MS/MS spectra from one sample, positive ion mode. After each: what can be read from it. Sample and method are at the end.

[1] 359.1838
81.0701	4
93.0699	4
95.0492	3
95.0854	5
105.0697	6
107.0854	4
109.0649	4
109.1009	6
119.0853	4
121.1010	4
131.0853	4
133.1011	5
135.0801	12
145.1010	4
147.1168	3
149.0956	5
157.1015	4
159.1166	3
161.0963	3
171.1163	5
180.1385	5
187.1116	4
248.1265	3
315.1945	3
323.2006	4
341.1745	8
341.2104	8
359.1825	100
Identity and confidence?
Precursor loses CO2 to 315.1945. Fragments with one fitting formula: 171.1163 C13H15+, 159.1166 C12H15+, 149.0956 C10H13O+, 147.1168 C11H15+, 135.0801 C9H11O+, 133.1011 C10H13+, 131.0853 C10H11+, 121.1010 C9H13+, 119.0853 C9H11+, 109.1009 C8H13+, 109.0649 C7H9O+, 107.0854 C8H11+, 105.0697 C8H9+, 95.0854 C7H11+, 95.0492 C6H7O+, 93.0699 C7H9+, 81.0701 C6H9+. Observed at 8.7 min.

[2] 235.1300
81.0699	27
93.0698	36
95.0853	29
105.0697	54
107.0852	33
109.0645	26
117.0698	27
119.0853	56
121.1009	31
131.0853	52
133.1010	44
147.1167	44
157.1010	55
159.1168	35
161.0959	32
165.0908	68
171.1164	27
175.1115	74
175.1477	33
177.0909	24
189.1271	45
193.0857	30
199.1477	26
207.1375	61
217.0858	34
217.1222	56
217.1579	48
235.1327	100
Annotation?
Fragments with one fitting formula: 121.1009 C9H13+, 109.0645 C7H9O+, 107.0852 C8H11+, 95.0853 C7H11+, 93.0698 C7H9+, 81.0699 C6H9+. Observed at 8.2 min.

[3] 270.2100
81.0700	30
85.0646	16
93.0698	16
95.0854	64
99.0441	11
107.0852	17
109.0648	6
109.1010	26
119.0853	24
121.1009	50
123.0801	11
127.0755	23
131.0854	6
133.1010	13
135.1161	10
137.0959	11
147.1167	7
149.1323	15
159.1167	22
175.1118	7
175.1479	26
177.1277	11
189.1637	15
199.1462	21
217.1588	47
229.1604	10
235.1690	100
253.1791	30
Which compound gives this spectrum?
Unknown. Observed at 9.1 min.

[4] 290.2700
88.0756	7	C4H10NO+
95.0488	2	C6H7O+
95.0853	2	C7H11+
105.0698	1
107.0852	2	C8H11+
113.0959	2	C7H13O+
118.0860	3	C5H12NO2+
119.0853	2	C9H11+
122.0809	5	C4H12NO3+
133.1008	2	C10H13+
145.1009	2
149.0593	2
150.0627	2
151.0749	1
153.1271	2	C10H17O+
155.1065	4	C9H15O2+
242.2474	37	C15H32NO+
272.1710	5
272.2003	2
272.2574	2	C16H34NO2+
273.1470	2
290.2682	100	C16H36NO3+ precursor
What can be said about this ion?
Best ion formula, uncertain: C16H36NO3+. This scan alone may not settle the call. Confidence 0.72. Observed at 8.9 min.

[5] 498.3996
79.0544	12	C6H7+
81.0701	30	C6H9+
85.0648	13	C5H9O+
85.1013	13	C6H13+
89.0596	34	C4H9O2+
91.0545	12	C7H7+
93.0700	22	C7H9+
95.0855	32	C7H11+
102.0550	25
105.0698	20	C8H9+
107.0853	23	C8H11+
109.0647	13	C7H9O+
109.1013	29	C8H13+
115.1113	24	C7H15O+
117.0907	27	C6H13O2+
119.0856	17	C9H11+
121.1011	21	C9H13+
123.0806	12	C8H11O+
133.0856	21	C6H13O3+
133.1010	14	C10H13+
144.1021	15
145.1018	12
159.1164	12	C12H15+
165.0913	12	C10H13O2+
173.1534	56	C10H21O2+
199.1702	12
236.1490	100	C10H22NO5+
480.3694	26
Identity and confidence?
Composition C25H56NO8+; not identified further. This scan alone may not settle the call. Confidence 0.92. Observed at 10.3 min.

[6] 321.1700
81.0698	37	C6H9+
93.0696	34	C7H9+
95.0853	28	C7H11+
105.0697	33	C8H9+
107.0853	40	C8H11+
109.0647	37	C7H9O+
109.1011	30	C8H13+
119.0853	36	C9H11+
121.0646	25	C8H9O+
121.1009	38	C9H13+
131.0853	23	C10H11+
133.1008	38	C10H13+
135.0803	37	C9H11O+
153.0909	25	C9H13O2+
157.1012	26	C12H13+
159.1163	38	C12H15+
161.0962	27	C11H13O+
173.1325	24	C13H17+
175.1118	26	C12H15O+
181.0855	25	C10H13O3+
257.1532	26	C17H21O2+
261.1478	38	C16H21O3+
275.1638	27	C17H23O3+
285.1478	26	C18H21O3+
285.1839	34
303.1580	53	C18H23O4+
303.1945	49
321.1681	100	C18H25O5+ precursor
Best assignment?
Ion C18H25O5+, likely [M+H]+ of C18H24O5; structure open. Confidence 0.83. Observed at 8.2 min.

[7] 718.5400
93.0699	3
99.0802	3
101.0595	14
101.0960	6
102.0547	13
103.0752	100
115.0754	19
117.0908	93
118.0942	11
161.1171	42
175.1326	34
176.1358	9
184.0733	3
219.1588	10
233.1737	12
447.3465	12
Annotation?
Formula candidates: C46H72NO5+ 0.59. If C46H72NO5+: assigned ions: 447.3465 C28H47O4+, 233.1737 C12H25O4+, 219.1588 C11H23O4+, 175.1326 C9H19O3+, 161.1171 C8H17O3+, 117.0908 C6H13O2+, 115.0754 C6H11O2+, 103.0752 C5H11O2+, 101.0960 C6H13O+, 101.0595 C5H9O2+. Observed at 9.5 min.

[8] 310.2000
95.0853	5	C7H11+
107.0852	3
109.1011	4	C8H13+
123.0801	5	C8H11O+
135.0800	3
140.1067	100	C8H14NO+
158.1172	11	C8H16NO2+
195.1375	15	C12H19O2+
265.1791	30	C16H25O3+
269.1738	6	C15H25O4+
275.1635	3
275.1995	9
293.1732	4
293.2090	4
Annotation?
Best ion formula, uncertain: C17H28NO4+. Confidence 0.76. Observed at 9.8 min.
